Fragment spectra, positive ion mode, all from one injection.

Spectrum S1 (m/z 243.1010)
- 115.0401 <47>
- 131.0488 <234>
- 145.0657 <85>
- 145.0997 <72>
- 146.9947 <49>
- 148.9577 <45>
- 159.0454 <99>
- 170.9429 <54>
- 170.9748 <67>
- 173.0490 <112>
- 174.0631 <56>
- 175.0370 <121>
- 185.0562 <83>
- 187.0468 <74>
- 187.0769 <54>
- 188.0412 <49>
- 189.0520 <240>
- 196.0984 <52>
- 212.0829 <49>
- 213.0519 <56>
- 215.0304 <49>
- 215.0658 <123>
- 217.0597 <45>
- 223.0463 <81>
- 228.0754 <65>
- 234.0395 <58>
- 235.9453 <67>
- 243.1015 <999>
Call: Tentative composition C15H15O3+. tR 29 s.

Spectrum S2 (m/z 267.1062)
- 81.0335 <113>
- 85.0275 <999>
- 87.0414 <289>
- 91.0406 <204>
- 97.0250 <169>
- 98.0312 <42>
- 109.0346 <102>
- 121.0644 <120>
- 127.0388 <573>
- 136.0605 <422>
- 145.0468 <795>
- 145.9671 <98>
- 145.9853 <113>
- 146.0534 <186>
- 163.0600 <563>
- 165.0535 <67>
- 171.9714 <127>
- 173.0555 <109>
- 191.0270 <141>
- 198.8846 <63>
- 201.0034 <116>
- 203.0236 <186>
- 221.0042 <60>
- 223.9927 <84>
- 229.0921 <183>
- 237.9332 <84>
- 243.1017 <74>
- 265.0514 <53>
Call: Tentative composition C10H19O8+. Much of the strong signal is not assigned to this ion. tR 25 s.

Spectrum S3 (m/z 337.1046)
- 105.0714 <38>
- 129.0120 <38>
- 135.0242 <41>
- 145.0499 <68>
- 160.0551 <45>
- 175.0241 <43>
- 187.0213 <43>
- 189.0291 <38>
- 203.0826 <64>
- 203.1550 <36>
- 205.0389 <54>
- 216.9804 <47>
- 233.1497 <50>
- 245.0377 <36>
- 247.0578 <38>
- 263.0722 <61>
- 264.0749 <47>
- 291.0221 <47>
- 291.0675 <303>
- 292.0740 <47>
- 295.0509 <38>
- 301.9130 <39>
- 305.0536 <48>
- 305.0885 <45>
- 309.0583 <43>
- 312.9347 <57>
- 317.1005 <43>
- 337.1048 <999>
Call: Tentative composition C16H21N2O2S2+. This scan alone may not settle the call. tR 34 s.

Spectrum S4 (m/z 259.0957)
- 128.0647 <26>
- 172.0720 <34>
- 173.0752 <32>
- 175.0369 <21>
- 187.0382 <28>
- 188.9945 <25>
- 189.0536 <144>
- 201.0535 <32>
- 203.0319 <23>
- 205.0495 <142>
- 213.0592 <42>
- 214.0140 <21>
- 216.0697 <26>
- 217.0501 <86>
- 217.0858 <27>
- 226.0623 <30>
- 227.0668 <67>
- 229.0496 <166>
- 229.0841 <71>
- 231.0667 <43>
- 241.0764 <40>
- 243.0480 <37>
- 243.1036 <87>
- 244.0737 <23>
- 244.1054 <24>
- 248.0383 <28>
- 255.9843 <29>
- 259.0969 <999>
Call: C15H15O4+; most likely C15H14O4 as [M+H]+. No structure assigned. (p = 0.80). tR 23 s.
Peaks: 187.0382: C11H7O3+ | 189.0536: C11H9O3+ | 201.0535: C12H9O3+ | 203.0319: C11H7O4+ | 205.0495: C11H9O4+ | 217.0501: C12H9O4+ | 217.0858: C13H13O3+ | 229.0496: C13H9O4+ | 229.0841: C14H13O3+ | 231.0667: C13H11O4+ | 259.0969: C15H15O4+ (precursor)

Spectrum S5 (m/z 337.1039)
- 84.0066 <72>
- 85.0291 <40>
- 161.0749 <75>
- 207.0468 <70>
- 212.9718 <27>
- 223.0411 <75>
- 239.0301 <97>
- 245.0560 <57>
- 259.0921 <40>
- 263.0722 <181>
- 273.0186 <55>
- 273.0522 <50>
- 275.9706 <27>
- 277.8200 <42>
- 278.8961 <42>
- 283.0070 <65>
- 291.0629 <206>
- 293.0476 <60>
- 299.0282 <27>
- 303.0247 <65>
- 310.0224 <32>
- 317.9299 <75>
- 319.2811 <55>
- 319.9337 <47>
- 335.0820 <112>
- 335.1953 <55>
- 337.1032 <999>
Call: Tentative composition C16H21N2O2S2+. This scan alone may not settle the call. tR 31 s.

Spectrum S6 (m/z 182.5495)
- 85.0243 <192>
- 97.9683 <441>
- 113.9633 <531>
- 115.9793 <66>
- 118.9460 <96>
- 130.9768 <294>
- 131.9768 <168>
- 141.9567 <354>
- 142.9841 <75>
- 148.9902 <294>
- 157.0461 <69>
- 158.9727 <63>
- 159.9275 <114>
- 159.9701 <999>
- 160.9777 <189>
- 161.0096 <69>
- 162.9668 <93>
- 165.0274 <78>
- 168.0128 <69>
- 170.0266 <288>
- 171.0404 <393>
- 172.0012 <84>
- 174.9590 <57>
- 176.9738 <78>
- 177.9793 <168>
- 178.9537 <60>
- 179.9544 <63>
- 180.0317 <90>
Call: Likely inorganic or metal-containing ion. (p = 0.80). tR 35 s.

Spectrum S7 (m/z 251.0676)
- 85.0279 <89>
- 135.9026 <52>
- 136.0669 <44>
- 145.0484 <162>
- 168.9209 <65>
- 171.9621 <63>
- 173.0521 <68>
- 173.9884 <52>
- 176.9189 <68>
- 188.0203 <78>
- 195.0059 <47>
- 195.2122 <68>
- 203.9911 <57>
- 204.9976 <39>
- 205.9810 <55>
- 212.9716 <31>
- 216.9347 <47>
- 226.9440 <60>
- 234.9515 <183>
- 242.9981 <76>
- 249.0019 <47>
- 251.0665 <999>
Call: Ion formula C14H12NaO3+; adduct and structure open. This ion alone may not settle the call. tR 29 s.

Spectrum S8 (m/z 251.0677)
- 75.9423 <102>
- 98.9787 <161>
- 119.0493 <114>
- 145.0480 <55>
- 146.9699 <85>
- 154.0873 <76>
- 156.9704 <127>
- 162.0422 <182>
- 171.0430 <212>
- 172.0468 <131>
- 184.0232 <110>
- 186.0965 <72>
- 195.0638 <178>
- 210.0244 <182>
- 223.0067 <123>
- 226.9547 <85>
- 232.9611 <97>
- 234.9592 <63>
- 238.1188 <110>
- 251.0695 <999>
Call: Ion formula C14H12NaO3+; adduct and structure open. This ion alone may not settle the call. tR 27 s.

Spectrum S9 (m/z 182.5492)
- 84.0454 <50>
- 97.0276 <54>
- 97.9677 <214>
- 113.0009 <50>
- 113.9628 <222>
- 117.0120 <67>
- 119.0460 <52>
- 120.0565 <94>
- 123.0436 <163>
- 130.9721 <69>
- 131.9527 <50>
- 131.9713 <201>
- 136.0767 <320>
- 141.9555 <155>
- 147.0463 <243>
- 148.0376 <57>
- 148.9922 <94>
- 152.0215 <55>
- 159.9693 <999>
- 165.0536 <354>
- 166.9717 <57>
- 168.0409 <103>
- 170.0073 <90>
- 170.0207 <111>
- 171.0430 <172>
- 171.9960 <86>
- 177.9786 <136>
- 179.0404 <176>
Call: Likely inorganic or metal-containing ion. This scan alone may not settle the call. (p = 0.78). tR 24 s.

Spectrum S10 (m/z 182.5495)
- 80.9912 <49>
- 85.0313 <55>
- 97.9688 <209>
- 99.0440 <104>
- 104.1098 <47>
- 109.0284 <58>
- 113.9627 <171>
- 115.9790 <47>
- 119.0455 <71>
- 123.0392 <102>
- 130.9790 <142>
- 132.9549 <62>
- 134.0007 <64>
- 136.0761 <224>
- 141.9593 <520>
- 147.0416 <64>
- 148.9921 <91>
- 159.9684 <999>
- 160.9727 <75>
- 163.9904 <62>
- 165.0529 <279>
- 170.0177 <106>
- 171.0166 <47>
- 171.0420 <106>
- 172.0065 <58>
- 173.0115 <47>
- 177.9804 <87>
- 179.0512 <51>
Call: Likely inorganic or metal-containing ion. (p = 0.80). tR 23 s.

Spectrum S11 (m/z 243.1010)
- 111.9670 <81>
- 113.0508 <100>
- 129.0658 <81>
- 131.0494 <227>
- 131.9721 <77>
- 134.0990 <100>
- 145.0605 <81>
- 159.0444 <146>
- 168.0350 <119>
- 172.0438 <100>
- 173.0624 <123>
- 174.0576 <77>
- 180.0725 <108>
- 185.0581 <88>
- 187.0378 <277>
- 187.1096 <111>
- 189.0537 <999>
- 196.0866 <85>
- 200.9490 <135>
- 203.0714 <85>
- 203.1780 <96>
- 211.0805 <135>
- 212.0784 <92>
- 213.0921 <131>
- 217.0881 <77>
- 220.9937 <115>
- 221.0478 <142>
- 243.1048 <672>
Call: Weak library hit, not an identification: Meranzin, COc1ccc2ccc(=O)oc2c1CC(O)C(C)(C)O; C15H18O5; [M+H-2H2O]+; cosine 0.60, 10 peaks. Formula candidates: C15H15O3+ (score 0.79, explains 43%). Assuming C15H15O3+: assigned ions: 213.0921 C14H13O2+, 203.0714 C12H11O3+, 189.0537 C11H9O3+, 187.0378 C11H7O3+, 185.0581 C12H9O2+, 159.0444 C10H7O2+, 131.0494 C9H7O+. Mass differences fit C4H8 to 187.0378. tR 27 s.

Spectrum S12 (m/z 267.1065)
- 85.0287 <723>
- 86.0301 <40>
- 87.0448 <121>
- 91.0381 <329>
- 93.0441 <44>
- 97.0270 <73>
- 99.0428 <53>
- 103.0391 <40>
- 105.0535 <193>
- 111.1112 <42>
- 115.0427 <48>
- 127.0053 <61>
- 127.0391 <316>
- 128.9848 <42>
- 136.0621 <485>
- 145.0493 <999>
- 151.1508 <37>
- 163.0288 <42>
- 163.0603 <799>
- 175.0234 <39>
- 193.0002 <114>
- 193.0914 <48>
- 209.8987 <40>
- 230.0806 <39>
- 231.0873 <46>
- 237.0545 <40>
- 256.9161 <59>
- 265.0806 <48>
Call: Tentative composition C10H19O8+. (p = 0.57). tR 26 s.
Peaks: 85.0287: C4H5O2+ | 87.0448: C4H7O2+ | 91.0381: C3H7O3+ | 97.0270: C5H5O2+ | 99.0428: C5H7O2+ | 103.0391: C4H7O3+ | 105.0535: C4H9O3+ | 127.0391: C6H7O3+ | 145.0493: C6H9O4+ | 163.0603: C6H11O5+ | 231.0873: C10H15O6+

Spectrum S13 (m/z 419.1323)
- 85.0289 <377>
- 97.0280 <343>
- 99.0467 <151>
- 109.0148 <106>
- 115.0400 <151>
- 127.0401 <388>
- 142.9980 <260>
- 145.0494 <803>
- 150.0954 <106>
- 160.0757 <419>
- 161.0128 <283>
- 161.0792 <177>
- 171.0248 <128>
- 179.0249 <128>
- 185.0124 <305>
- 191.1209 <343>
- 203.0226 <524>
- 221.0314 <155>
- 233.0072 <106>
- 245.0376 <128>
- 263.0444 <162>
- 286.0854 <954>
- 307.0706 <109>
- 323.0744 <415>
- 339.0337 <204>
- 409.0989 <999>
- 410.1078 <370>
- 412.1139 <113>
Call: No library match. No confident formula. Fragments with one fitting formula: 142.9980 C5H3O5+, 85.0289 C4H5O2+. tR 34 s.

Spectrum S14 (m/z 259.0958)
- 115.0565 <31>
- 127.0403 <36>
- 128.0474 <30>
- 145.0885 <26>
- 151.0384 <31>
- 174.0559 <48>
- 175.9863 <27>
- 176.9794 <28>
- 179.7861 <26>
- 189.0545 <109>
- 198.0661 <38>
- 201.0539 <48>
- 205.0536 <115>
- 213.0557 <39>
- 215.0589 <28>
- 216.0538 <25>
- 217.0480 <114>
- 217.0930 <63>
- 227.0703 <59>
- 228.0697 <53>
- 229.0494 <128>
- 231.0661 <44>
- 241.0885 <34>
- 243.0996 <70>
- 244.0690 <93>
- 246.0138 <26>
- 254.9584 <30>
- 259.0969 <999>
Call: Ion formula C15H15O4+; adduct and structure open. tR 24 s.

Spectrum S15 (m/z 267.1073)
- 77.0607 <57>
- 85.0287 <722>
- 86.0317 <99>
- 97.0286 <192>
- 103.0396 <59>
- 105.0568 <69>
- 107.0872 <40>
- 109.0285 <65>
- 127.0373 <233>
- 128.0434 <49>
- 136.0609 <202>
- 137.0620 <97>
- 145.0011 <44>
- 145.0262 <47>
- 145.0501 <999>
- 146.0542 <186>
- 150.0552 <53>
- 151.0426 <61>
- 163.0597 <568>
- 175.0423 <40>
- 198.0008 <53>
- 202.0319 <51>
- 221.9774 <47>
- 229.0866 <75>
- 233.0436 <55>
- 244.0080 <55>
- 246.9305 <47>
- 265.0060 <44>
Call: Tentative composition C10H19O8+. (p = 0.57). tR 24 s.
Peaks: 77.0607: C3H9O2+ | 85.0287: C4H5O2+ | 97.0286: C5H5O2+ | 103.0396: C4H7O3+ | 109.0285: C6H5O2+ | 127.0373: C6H7O3+ | 145.0501: C6H9O4+ | 163.0597: C6H11O5+

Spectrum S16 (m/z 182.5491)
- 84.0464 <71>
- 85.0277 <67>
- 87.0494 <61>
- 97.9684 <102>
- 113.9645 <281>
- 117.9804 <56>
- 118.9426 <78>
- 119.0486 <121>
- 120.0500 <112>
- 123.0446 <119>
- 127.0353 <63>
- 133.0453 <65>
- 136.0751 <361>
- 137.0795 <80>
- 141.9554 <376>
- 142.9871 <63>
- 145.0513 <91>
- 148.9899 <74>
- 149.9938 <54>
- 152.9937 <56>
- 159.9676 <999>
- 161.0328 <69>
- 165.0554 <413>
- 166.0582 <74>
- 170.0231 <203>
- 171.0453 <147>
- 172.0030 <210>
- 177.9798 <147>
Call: Likely inorganic or metal-containing ion. This scan alone may not settle the call. (p = 0.78). tR 26 s.

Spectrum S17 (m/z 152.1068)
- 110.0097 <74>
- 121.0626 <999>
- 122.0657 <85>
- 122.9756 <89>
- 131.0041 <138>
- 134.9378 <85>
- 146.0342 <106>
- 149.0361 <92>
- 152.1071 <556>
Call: Ion formula C9H14NO+; adduct and structure open. This scan alone may not settle the call. Much of the strong signal is not assigned to this ion. tR 32 s.

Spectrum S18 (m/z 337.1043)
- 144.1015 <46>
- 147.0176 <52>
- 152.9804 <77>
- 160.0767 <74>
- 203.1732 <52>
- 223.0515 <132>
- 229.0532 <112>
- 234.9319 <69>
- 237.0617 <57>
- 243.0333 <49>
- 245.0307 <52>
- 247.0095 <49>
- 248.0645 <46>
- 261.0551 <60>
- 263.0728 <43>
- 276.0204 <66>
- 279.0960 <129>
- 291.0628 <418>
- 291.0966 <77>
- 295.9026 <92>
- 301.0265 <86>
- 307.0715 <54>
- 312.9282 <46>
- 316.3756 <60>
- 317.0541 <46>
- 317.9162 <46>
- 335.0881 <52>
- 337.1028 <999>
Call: Tentatively CCOC(=O)C(CC)Sc1ncnc2sc3c(c12)CCCC3 (C16H20N2O2S2, [M+H]+). This scan alone may not settle the call. (p = 0.62). tR 28 s.
Peaks: 144.1015: C7H14NO2+ | 160.0767: C10H10NO+ | 223.0515: C10H11N2O2S+ | 279.0960: C14H19N2S2+ | 291.0628: C14H15N2OS2+ | 291.0966: C15H19N2S2+ | 337.1028: C16H21N2O2S2+ (precursor)
Possible structures for C16H20N2O2S2 [M+H]+ (probability): CCOC(=O)C(CC)Sc1ncnc2sc3c(c12)CCCC3 (62%) | something else (38%)

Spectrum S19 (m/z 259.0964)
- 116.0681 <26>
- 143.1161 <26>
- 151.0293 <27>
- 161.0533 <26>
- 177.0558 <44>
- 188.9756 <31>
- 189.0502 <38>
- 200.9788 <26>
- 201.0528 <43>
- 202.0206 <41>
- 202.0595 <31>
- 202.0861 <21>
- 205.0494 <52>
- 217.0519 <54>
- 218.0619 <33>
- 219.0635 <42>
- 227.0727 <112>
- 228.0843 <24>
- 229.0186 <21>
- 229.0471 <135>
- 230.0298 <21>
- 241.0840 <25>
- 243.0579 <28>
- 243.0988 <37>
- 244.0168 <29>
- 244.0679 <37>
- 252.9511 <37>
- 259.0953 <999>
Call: Ion formula C15H15O4+; adduct and structure open. tR 33 s.

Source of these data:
Species: Citrus sinensis
Instrument: maXis 4G
Study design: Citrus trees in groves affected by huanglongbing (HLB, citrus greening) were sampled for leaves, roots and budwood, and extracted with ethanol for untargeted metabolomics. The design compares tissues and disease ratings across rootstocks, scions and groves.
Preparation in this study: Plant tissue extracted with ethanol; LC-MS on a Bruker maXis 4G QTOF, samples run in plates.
Sample: health: Survivor; hlb disease rating: 1.5; material: Budwood; strain: Parson Brown; genotype: rootstock: Sour Orange
Project: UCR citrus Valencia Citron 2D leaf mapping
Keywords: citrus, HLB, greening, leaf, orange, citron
